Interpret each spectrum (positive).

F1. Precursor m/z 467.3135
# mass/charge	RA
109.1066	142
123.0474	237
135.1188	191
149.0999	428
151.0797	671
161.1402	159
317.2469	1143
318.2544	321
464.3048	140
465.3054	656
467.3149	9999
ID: Ion formula probably C28H44NaO4+. A better scan would help confirm this. tR 7.3 min.

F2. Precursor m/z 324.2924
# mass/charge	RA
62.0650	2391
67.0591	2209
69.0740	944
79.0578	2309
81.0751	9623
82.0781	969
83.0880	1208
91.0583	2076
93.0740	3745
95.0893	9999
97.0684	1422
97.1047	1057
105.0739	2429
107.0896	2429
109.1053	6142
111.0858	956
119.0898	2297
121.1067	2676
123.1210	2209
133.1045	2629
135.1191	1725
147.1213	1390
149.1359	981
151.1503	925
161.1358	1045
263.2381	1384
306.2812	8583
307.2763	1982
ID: Losses from the precursor: H2O to 306.2812. Assigned ions: 306.2812 C20H36NO+, 135.1191 C10H15+. Ion formula probably C20H38NO2+. Much of the strong signal is not assigned to this ion. tR 7.3 min.

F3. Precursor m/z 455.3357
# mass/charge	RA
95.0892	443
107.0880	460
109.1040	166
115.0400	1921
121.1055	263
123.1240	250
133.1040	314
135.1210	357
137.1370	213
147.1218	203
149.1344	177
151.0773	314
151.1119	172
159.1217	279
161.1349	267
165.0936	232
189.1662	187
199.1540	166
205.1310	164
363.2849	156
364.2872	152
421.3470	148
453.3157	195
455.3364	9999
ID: Ion formula probably C24H48NaO6+. A better scan would help confirm this. tR 7.3 min.

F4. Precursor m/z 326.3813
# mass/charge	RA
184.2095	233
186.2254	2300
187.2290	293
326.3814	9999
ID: Ion formula C22H48N+; adduct and structure open. A better scan would help confirm this. tR 7.4 min.

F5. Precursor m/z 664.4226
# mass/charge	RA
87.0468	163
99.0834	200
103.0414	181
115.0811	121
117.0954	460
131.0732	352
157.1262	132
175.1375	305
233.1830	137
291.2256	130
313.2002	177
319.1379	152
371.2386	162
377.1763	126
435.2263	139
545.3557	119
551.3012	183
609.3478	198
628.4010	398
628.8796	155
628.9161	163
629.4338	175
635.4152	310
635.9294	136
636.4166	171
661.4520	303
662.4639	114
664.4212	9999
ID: Losses from the precursor: 2 H2O to 628.4010. tR 7.5 min.

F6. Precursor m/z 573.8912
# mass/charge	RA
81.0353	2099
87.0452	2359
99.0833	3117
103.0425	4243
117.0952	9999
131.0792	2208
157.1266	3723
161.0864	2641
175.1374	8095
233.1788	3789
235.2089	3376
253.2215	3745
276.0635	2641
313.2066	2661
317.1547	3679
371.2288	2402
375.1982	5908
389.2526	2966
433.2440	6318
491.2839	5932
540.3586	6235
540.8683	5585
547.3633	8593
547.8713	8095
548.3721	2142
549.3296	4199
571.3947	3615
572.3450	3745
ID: Unknown. tR 7.6 min.

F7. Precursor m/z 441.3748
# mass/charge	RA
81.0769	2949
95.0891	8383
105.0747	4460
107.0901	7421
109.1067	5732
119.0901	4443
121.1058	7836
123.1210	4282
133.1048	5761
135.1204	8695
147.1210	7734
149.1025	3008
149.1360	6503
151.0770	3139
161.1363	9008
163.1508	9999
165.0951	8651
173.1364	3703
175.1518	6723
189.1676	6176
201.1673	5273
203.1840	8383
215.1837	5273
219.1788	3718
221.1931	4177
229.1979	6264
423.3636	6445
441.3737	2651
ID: Losses from the precursor: H2O to 423.3636. Ion formula C30H49O2+; adduct and structure open. A better scan would help confirm this. Much of the strong signal is not assigned to this ion. tR 7.7 min.

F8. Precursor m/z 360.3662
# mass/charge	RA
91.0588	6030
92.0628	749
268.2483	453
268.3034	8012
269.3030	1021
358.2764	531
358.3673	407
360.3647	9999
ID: Tentatively Cetalkonium, CCCCCCCCCCCCCCCC[N+](C)(C)Cc1ccccc1 or a related isomer (C25H46N, [M]+). A better scan would help confirm this. tR 7.7 min.
Possible structures for C25H46N [M]+ (probability): Cetalkonium, CCCCCCCCCCCCCCCC[N+](C)(C)Cc1ccccc1 0.57; none of these 0.43

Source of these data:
Organism or sample type: Mus musculus
Instrument: impact
This injection: time: day 14 post-infection; latitude and longitude as deposited: 32.84 N, 117.26 W; treatment: uninfected control; method: LC-MS C18 positive ESI, maXis Impact; health: healthy; extract: 50% methanol; infection phase: post; material: feces
Tags: Chagas, fecal, Trypanosoma cruzi
